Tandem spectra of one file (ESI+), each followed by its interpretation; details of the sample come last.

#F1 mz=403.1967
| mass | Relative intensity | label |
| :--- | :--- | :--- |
| 83.049 | 6 | C5H7O+ |
| 85.029 | 2 |  |
| 85.065 | 2 |  |
| 91.054 | 4 |  |
| 93.070 | 26 | C7H9+ |
| 95.086 | 3 |  |
| 109.101 | 2 |  |
| 121.065 | 100 | C8H9O+ |
| 127.075 | 7 | C7H11O2+ |
| 137.096 | 4 |  |
| 139.075 | 3 |  |
| 145.101 | 2 |  |
| 149.096 | 4 | C10H13O+ |
| 155.107 | 8 | C9H15O2+ |
| 159.117 | 11 | C12H15+ |
| 163.112 | 3 |  |
| 175.112 | 3 |  |
| 177.128 | 4 | C12H17O+ |
| 179.107 | 3 |  |
| 187.112 | 5 | C13H15O+ |
| 205.122 | 55 | C13H17O2+ |
| 223.133 | 15 | C13H19O3+ |
Interpretation: Likely formula C19H30O9 ([M+H]+, ion C19H31O9+). tR 1.4 min.

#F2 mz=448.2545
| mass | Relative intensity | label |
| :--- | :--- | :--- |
| 83.049 | 5 | C5H7O+ |
| 85.065 | 2 |  |
| 91.054 | 2 |  |
| 93.070 | 14 | C7H9+ |
| 95.086 | 3 |  |
| 121.065 | 82 | C8H9O+ |
| 127.076 | 6 | C7H11O2+ |
| 137.096 | 2 |  |
| 149.096 | 2 |  |
| 155.107 | 13 | C9H15O2+ |
| 159.117 | 11 | C12H15+ |
| 175.112 | 3 |  |
| 177.127 | 4 | C12H17O+ |
| 179.107 | 3 |  |
| 187.112 | 7 | C13H15O+ |
| 205.123 | 100 | C13H17O2+ |
| 223.133 | 57 | C13H19O3+ |
| 241.143 | 8 | C13H21O4+ |
Interpretation: Tentative composition C21H38NO9+. tR 1.4 min.

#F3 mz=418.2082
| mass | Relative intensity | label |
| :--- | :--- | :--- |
| 83.049 | 13 | C5H7O+ |
| 85.029 | 17 | C4H5O2+ |
| 97.029 | 3 |  |
| 101.023 | 53 | C4H5O3+ |
| 107.086 | 3 |  |
| 109.065 | 16 | C7H9O+ |
| 121.101 | 13 | C9H13+ |
| 125.060 | 4 |  |
| 127.039 | 6 | C6H7O3+ |
| 133.101 | 6 | C10H13+ |
| 135.080 | 3 |  |
| 137.060 | 13 | C8H9O2+ |
| 139.112 | 22 | C9H15O+ |
| 140.069 | 4 |  |
| 145.049 | 3 |  |
| 147.116 | 4 | C11H15+ |
| 151.075 | 3 |  |
| 155.070 | 12 | C8H11O3+ |
| 161.096 | 6 | C11H13O+ |
| 163.075 | 4 | C10H11O2+ |
| 165.055 | 23 | C9H9O3+ |
| 165.091 | 6 | C10H13O2+ |
| 175.112 | 13 | C12H15O+ |
| 179.107 | 37 | C11H15O2+ |
| 193.123 | 5 | C12H17O2+ |
| 203.106 | 11 | C13H15O2+ |
| 221.118 | 100 | C13H17O3+ |
| 239.128 | 66 | C13H19O4+ |
Interpretation: Tentative composition C19H32NO9+. tR 1.5 min.

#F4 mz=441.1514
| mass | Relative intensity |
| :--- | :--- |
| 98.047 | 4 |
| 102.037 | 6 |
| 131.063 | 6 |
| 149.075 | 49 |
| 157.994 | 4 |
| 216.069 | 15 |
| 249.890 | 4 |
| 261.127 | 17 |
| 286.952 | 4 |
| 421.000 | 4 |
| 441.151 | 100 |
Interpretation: Ranked ion formulas (unconfirmed): C20H29N2O5S2+ (score 0.41, explains 80%). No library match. tR 1.5 min.

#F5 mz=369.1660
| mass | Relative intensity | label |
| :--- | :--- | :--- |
| 110.060 | 5 | C6H8NO+ |
| 126.055 | 3 |  |
| 136.076 | 11 | C8H10NO+ |
| 164.071 | 100 | C9H10NO2+ |
| 182.081 | 97 | C9H12NO3+ |
| 333.144 | 5 | C17H21N2O5+ |
Interpretation: Tentative composition C17H25N2O7+. Another ion of the same compound would help confirm this. tR 1.6 min.

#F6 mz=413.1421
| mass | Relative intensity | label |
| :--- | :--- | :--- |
| 120.066 | 13 | C4H10NO3+ (*NC(C(=O)O)C(C)O) |
| 136.062 | 100 | C5H6N5+ protonated adenine |
| 162.041 | 81 | C6H4N5O+ |
| 251.091 | 4 |  |
| 281.099 | 67 | C10H13N6O4+ (*n1cnc2c(NC(=O)NC(C(=O)O)C(C)O)ncnc21) |
| 413.146 | 6 | C15H21N6O8+ (precursor) |
Interpretation: Likely N6-Threonylcarbamoyladenosine, CC(O)C(NC(=O)Nc1ncnc2c1ncn2C1OC(CO)C(O)C1O)C(=O)O (C15H20N6O8, [M+H]+). tR 1.7 min.
Chance of each structure for C15H20N6O8 [M+H]+: N6-Threonylcarbamoyladenosine, CC(O)C(NC(=O)Nc1ncnc2c1ncn2C1OC(CO)C(O)C1O)C(=O)O: 76%; something else: 24%

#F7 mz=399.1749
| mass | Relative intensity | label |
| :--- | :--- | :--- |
| 85.028 | 3 |  |
| 97.028 | 3 |  |
| 115.039 | 3 |  |
| 133.050 | 2 |  |
| 145.050 | 3 |  |
| 152.071 | 23 | C8H10NO2+ |
| 166.086 | 10 | C9H12NO2+ |
| 182.081 | 40 | C9H12NO3+ |
| 194.081 | 100 | C10H12NO3+ |
| 200.092 | 4 | C9H14NO4+ |
| 212.092 | 81 | C10H14NO4+ |
| 229.097 | 2 |  |
| 243.113 | 5 |  |
| 271.108 | 20 | C15H15N2O3+ |
| 299.103 | 5 | C16H15N2O4+ |
| 317.114 | 6 | C16H17N2O5+ |
| 363.155 | 10 | C18H23N2O6+ |
Interpretation: Tentative composition C18H27N2O8+. tR 1.7 min.

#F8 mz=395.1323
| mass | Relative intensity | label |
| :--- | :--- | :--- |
| 83.978 | 2 |  |
| 95.106 | 2 |  |
| 185.042 | 3 | C6H10NaO5+ |
| 199.067 | 2 |  |
| 232.071 | 19 | C11H13NaO4+• |
| 233.079 | 16 | C11H14NaO4+ |
| 364.111 | 2 |  |
| 395.131 | 100 | C17H24NaO9+ (precursor) |
Interpretation: Likely Syringin, COc1cc(C=CCO)cc(OC)c1OC1OC(CO)C(O)C(O)C1O or a close isomer (C17H24O9, [M+Na]+). Likely class: Organooxygen compounds. tR 1.7 min.
Chance of each structure for C17H24O9 [M+Na]+: Syringin, COc1cc(C=CCO)cc(OC)c1OC1OC(CO)C(O)C(O)C1O: 90%; something else: 10%

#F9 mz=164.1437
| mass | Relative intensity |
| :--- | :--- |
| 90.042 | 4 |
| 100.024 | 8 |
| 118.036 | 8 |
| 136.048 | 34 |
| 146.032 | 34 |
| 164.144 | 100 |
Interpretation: Tentative composition C11H18N+. A better scan would help confirm this. tR 1.7 min.

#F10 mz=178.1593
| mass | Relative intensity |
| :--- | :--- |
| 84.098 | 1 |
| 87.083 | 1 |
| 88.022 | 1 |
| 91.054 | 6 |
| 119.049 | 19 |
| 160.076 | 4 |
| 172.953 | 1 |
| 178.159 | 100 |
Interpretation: Tentative composition C12H20N+. tR 1.7 min.

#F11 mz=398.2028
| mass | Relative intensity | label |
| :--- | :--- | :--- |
| 81.034 | 6 | C5H5O+ |
| 85.029 | 100 | C4H5O2+ |
| 87.044 | 18 | C4H7O2+ |
| 91.039 | 5 | C3H7O3+ |
| 97.028 | 84 | C5H5O2+ |
| 99.044 | 5 | C5H7O2+ |
| 109.028 | 9 | C6H5O2+ |
| 111.080 | 10 | C7H11O+ |
| 115.039 | 66 | C5H7O3+ |
| 127.039 | 47 | C6H7O3+ |
| 133.050 | 78 | C5H9O4+ |
| 145.050 | 78 | C6H9O4+ |
| 150.077 | 7 | C5H12NO4+ |
| 163.060 | 26 | C6H11O5+ |
| 165.091 | 5 | C10H13O2+ |
| 183.102 | 4 | C10H15O3+ |
| 193.049 | 2 |  |
| 199.060 | 2 |  |
| 201.112 | 6 | C10H17O4+ |
| 213.113 | 6 | C11H17O4+ |
| 217.071 | 2 |  |
| 223.060 | 10 |  |
| 231.123 | 4 | C11H19O5+ |
| 241.071 | 13 |  |
| 259.081 | 16 |  |
| 277.092 | 5 |  |
| 295.102 | 12 | C11H19O9+ |
Interpretation: Tentatively C=C(C)CCOC1OC(COC2OCC(O)C(O)C2O)C(O)C(O)C1O or a related isomer (C16H28O10, [M+NH4]+). Likely class: Fatty Acyls. tR 1.7 min.
Chance of each structure for C16H28O10 [M+NH4]+: C=C(C)CCOC1OC(COC2OCC(O)C(O)C2O)C(O)C(O)C1O: 8%; C=C(C)CCOC1OC(COC2OC(CO)C(O)C2O)C(O)C(O)C1O: 5%; CCC=CCOC1OC(COC2OCC(O)C(O)C2O)C(O)C(O)C1O: 5%; something else: 82%

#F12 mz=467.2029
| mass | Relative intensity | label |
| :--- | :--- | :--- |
| 85.028 | 8 | C4H5O2+ |
| 97.029 | 3 |  |
| 110.097 | 3 |  |
| 122.060 | 2 |  |
| 138.091 | 34 | C8H12NO+ |
| 140.071 | 32 | C7H10NO2+ |
| 166.086 | 67 | C9H12NO2+ |
| 176.071 | 7 | C10H10NO2+ |
| 212.094 | 9 |  |
| 213.102 | 9 | C13H13N2O+ |
| 216.102 | 7 | C13H14NO2+ |
| 217.111 | 3 |  |
| 218.118 | 6 | C13H16NO2+ |
| 240.125 | 2 |  |
| 241.134 | 12 | C15H17N2O+ |
| 242.117 | 3 |  |
| 246.113 | 26 | C14H16NO3+ |
| 256.121 | 7 |  |
| 259.145 | 3 |  |
| 260.129 | 33 | C15H18NO3+ |
| 269.128 | 57 | C16H17N2O2+ |
| 274.131 | 6 |  |
| 287.139 | 9 | C16H19N2O3+ |
| 288.123 | 13 | C16H18NO4+ |
| 305.149 | 100 | C16H21N2O4+ |
Interpretation: Tentative composition C22H31N2O9+. tR 1.7 min.

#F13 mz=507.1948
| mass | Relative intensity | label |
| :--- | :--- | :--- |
| 163.060 | 5 | C6H11O5+ |
| 203.053 | 4 | C6H12NaO6+ |
| 241.216 | 2 | C15H29O2+ |
| 250.175 | 2 |  |
| 285.121 | 3 | C14H18N2NaO3+ |
| 327.132 | 4 | C16H20N2NaO4+ |
| 350.119 | 2 |  |
| 471.174 | 12 |  |
| 489.185 | 19 | C22H30N2NaO9+ |
| 507.195 | 100 | C22H32N2NaO10+ (precursor) |
Interpretation: Likely formula C22H32N2O10 ([M+Na]+, ion C22H32N2NaO10+). tR 1.8 min.

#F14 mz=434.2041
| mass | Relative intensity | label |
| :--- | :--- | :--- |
| 75.044 | 3 |  |
| 85.029 | 3 |  |
| 102.856 | 2 |  |
| 103.054 | 8 | C8H7+ |
| 119.049 | 8 | C8H7O+ |
| 121.065 | 2 |  |
| 123.044 | 2 |  |
| 131.049 | 100 | C9H7O+ |
| 137.060 | 17 | C8H9O2+ |
| 138.068 | 4 |  |
| 148.052 | 14 | C9H8O2+• |
| 151.075 | 12 | C9H11O2+ |
| 161.060 | 3 |  |
| 163.039 | 39 | C9H7O3+ |
| 163.076 | 100 | C10H11O2+ |
| 166.062 | 18 | C9H10O3+• |
| 179.071 | 3 |  |
| 181.086 | 41 | C10H13O3+ |
| 219.102 | 8 | C13H15O3+ |
| 237.112 | 18 | C13H17O4+ |
| 255.123 | 52 | C13H19O5+ |
Interpretation: Tentatively COc1cc(C=CCO)ccc1OC(CO)COC1OC(CO)C(O)C(O)C1O or a related isomer (C19H28O10, [M+NH4]+). tR 1.8 min.
Chance of each structure for C19H28O10 [M+NH4]+: COc1cc(C=CCO)ccc1OC(CO)COC1OC(CO)C(O)C(O)C1O: 28%; COc1cc(C=CCOC(CO)COC2OC(CO)C(O)C(O)C2O)ccc1O: 13%; something else: 59%

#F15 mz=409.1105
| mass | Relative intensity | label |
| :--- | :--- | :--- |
| 151.039 | 8 | C8H7O3+ |
| 185.042 | 10 | C6H10NaO5+ |
| 214.229 | 4 |  |
| 219.065 | 4 | C12H11O4+ |
| 247.056 | 5 |  |
| 247.094 | 5 | C12H16NaO4+ |
| 358.160 | 5 |  |
| 382.938 | 5 |  |
| 409.111 | 100 | C17H22NaO10+ (precursor) |
Interpretation: Tentative composition C17H22NaO10+. tR 1.8 min.
Chance of each structure for C17H22O10 [M+Na]+: Sinapic acid O-glucoside, COc1cc(C=CC(=O)O)cc(OC)c1OC1OC(CO)C(O)C(O)C1O: 12%; something else: 88%

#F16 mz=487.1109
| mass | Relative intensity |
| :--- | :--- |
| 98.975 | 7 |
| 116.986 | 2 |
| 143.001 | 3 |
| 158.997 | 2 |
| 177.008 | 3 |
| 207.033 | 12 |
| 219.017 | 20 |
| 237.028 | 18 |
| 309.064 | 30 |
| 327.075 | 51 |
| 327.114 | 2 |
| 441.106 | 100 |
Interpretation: Likely metal adduct ion. tR 1.8 min.

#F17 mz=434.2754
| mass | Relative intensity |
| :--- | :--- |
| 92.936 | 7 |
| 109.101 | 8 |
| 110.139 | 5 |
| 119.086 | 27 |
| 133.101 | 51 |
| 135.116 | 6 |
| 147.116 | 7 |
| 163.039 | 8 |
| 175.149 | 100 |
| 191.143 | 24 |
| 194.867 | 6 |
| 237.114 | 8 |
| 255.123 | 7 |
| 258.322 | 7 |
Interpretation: Ranked ion formulas (unconfirmed): C21H40NO8+ (score 0.77, explains 66%). Assuming C21H40NO8+: assigned ions: 191.143 C13H19O+, 175.149 C13H19+, 163.039 C9H7O3+, 147.116 C11H15+, 135.116 C10H15+, 133.101 C10H13+, 119.086 C9H11+, 109.101 C8H13+. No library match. tR 1.9 min.

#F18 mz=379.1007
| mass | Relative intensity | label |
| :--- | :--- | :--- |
| 185.042 | 59 | C6H10NaO5+ |
| 217.048 | 15 | C10H10NaO4+ |
| 284.746 | 2 |  |
| 379.100 | 100 | C16H20NaO9+ (precursor) |
Interpretation: Likely formula C16H20O9 ([M+Na]+, ion C16H20NaO9+). tR 1.9 min.
Chance of each structure for C16H20O9 [M+Na]+: Feruloyl Hexoside, COc1cc(C=CC(=O)OC2OC(CO)C(O)C(O)C2O)ccc1O: 40%; COc1cc(C=CC(=O)O)ccc1OC1OC(CO)C(O)C(O)C1O: 18%; C=CC1C=C2CC(OC3OC(CO)C(O)C(O)C3O)OC=C2C(=O)O1: 8%; COc1ccc(C=CC(=O)O)c(OC2OC(CO)C(O)C(O)C2O)c1: 4%; something else: 30%

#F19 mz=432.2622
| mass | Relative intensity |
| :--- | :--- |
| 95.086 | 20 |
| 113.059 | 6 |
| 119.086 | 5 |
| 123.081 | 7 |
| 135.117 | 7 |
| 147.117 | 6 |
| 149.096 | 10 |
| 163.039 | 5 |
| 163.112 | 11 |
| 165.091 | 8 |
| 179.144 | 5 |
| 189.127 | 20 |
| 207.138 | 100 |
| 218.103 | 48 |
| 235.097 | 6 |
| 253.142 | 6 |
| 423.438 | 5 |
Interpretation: Small ions: 165.091 C10H13O2+, 163.112 C11H15O+, 149.096 C10H13O+, 147.117 C11H15+, 135.117 C10H15+, 123.081 C8H11O+, 119.086 C9H11+, 113.059 C6H9O2+, 95.086 C7H11+. No confident formula. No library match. tR 2.0 min.

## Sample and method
Source: Cucumis melo (melon)
Instrument: Q Exactive
Sample: time: 5 days; treatment: co-inoculation Pseudomonas chlororaphis 1606 + Bacillus subtilis triple mutant; material: leaves
Data set: bacterized leaves
Tags: Leaves changes after bacterization
